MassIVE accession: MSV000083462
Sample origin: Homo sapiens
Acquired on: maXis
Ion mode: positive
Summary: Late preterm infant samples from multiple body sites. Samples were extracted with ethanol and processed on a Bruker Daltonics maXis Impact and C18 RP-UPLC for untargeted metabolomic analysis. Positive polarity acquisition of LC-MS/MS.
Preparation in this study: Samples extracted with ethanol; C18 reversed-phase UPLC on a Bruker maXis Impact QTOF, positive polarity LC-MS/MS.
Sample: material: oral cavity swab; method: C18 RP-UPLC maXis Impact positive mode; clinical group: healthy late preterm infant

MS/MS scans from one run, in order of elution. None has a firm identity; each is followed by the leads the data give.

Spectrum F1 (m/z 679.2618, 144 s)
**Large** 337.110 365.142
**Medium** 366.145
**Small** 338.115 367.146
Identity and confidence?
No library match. Formula candidates: C33H43O15+ (score 0.35, explains 100%).

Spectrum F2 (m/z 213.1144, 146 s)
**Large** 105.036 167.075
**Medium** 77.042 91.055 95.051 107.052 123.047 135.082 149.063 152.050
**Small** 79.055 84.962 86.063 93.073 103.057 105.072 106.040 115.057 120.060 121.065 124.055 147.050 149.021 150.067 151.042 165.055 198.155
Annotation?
Ion formula C11H17O4+; adduct and structure open. This scan alone may not settle the call. Much of the strong signal is not assigned to this ion.

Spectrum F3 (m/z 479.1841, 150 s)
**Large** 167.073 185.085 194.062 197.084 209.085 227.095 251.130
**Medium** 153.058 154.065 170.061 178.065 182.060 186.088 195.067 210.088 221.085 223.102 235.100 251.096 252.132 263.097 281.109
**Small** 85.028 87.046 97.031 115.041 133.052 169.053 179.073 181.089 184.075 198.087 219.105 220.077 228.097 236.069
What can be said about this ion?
Best ion formula, uncertain: C22H32NaO10+. This spectrum alone may not be enough to confirm it. Much of the strong signal is not assigned to this ion.

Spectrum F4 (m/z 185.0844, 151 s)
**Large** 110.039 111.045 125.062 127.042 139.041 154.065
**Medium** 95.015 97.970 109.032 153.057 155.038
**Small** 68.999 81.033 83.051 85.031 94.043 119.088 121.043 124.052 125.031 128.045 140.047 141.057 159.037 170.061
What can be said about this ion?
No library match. Formula: undetermined. Neutral losses: C2H6O to 139.041, C2H4O2 to 125.062.

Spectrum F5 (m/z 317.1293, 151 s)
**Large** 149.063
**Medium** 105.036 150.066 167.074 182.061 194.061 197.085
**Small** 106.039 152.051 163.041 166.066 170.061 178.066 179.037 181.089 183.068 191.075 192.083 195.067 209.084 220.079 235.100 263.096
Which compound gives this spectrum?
Best ion formula, uncertain: C18H19O5+. The selected precursor is its M+2 isotope peak.

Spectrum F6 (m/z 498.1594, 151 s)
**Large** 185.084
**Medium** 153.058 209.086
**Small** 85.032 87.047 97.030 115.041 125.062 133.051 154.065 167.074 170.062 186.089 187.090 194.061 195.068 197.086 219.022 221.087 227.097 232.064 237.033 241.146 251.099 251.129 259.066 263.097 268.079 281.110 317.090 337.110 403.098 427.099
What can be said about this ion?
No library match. Formula candidates: C26H28NO7S+ (score 0.20, explains 97%).

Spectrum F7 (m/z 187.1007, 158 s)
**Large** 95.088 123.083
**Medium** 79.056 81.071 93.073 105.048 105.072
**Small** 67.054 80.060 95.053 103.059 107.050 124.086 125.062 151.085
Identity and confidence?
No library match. Formula: undetermined. Low-mass fragments fit 125.062 C7H9O2+, 81.071 C6H9+, 79.056 C6H7+.

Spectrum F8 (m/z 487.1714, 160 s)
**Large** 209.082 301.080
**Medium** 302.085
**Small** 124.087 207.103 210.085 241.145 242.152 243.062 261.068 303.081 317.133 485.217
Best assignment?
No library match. Formula candidates: C24H27N2O9+ (score 0.09, explains 95%).

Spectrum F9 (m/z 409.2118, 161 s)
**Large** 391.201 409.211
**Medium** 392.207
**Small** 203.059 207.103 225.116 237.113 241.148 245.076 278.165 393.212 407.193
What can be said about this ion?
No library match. Formula candidates: C22H30N2NaO4+ (score 0.09, explains 95%). Neutral losses: H2O to 391.201.

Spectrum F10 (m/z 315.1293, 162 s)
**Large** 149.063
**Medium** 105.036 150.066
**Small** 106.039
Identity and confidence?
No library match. Formula candidates: C16H19N4OS+ (score 0.17, explains 100%).

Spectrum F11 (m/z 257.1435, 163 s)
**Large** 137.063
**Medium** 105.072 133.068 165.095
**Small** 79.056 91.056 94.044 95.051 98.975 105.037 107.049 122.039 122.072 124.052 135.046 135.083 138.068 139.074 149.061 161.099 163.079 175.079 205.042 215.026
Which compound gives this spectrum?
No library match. Formula candidates: C11H21N4OS+ (score 0.20, explains 93%).

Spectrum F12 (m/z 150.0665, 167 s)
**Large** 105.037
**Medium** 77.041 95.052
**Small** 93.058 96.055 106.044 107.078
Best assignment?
C7H8N3O+; most likely C7H7N3O as [M+H]+. No structure assigned. Much of the strong signal is not assigned to this ion.

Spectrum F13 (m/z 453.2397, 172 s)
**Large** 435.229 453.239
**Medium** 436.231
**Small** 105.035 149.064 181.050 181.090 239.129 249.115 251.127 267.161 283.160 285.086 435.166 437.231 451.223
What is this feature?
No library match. Formula candidates: C26H33N2O5+ (score 0.77, explains 86%). If right, neutral C26H32N2O5, [M+H]+. Neutral losses: H2O to 435.229.

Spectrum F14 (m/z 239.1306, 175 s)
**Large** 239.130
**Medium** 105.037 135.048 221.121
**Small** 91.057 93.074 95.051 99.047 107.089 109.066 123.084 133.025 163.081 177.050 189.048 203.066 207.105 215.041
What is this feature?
Ion formula C13H19O4+; adduct and structure open. This scan alone may not settle the call.

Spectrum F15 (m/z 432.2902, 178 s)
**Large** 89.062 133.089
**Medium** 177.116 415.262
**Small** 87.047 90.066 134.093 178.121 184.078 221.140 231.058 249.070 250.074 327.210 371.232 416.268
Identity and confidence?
Best ion formula, uncertain: C24H38N3O4+. This scan alone may not settle the call.
Peak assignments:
  415.262 C24H35N2O4+

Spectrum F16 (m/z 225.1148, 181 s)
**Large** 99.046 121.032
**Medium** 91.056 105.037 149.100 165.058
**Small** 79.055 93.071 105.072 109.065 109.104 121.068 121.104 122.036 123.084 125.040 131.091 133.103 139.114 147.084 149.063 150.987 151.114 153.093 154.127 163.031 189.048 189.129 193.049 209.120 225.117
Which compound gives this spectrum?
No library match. Formula: undetermined. Low-mass fragments fit 151.114 C10H15O+, 93.071 C7H9+.
